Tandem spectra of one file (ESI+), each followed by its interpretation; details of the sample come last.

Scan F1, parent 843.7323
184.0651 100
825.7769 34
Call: Tentatively the lipid SM 44:1;O2 (C49H100N2O6P, [M]+). This scan alone may not settle the call. It comes off at 25.1 min.

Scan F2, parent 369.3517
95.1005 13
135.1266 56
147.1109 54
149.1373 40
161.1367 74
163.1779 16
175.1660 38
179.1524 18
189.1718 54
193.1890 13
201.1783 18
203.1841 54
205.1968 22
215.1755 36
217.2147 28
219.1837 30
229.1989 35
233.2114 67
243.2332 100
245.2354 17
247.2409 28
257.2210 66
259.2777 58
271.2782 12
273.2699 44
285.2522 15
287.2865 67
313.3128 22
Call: The ion is C27H45+. This scan alone may not settle the call. Much of the strong signal is not assigned to this ion. It comes off at 25.4 min.

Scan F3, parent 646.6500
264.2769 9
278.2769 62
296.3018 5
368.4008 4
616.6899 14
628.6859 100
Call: The ion is C43H84NO2+. This scan alone may not settle the call. Much of the strong signal is not assigned to this ion. It comes off at 25.6 min.

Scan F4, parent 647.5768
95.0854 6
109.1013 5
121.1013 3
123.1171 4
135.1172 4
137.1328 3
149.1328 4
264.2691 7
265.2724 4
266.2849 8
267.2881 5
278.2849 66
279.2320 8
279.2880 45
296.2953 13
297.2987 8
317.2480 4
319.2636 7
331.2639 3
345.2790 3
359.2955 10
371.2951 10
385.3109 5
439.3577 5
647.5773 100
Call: Small ions: 149.1328 C11H17+, 135.1172 C10H15+, 123.1171 C9H15+, 109.1013 C8H13+, 95.0854 C7H11+. No formula scored well. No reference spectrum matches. It comes off at 25.5 min.

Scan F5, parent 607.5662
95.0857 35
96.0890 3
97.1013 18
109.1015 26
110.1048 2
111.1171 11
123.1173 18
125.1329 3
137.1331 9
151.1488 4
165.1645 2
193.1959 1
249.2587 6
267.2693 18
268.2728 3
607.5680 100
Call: The ion is C39H75O4+. Likely class: Glycerolipids. It comes off at 25.0 min.
Peak assignments: 95.0857: C7H11+; 97.1013: C7H13+; 109.1015: C8H13+; 111.1171: C8H15+; 123.1173: C9H15+; 125.1329: C9H17+; 137.1331: C10H17+; 151.1488: C11H19+; 165.1645: C12H21+; 193.1959: C14H25+; 249.2587: C18H33+; 267.2693: C18H35O+; 607.5680: precursor

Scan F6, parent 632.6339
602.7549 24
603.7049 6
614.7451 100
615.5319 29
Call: Reads as inorganic or metal-containing ion. It comes off at 25.3 min.

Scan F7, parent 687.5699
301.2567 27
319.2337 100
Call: Tentative composition C45H76NaO3+. This scan alone may not settle the call. It comes off at 25.5 min.

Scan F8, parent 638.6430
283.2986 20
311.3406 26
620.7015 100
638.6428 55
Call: Tentative composition C41H84NO3+. This scan alone may not settle the call. Much of the strong signal is not assigned to this ion. It comes off at 25.3 min.

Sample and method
Sample origin: Homo sapiens
Mass spectrometer: LTQ Velos ETD
Sample: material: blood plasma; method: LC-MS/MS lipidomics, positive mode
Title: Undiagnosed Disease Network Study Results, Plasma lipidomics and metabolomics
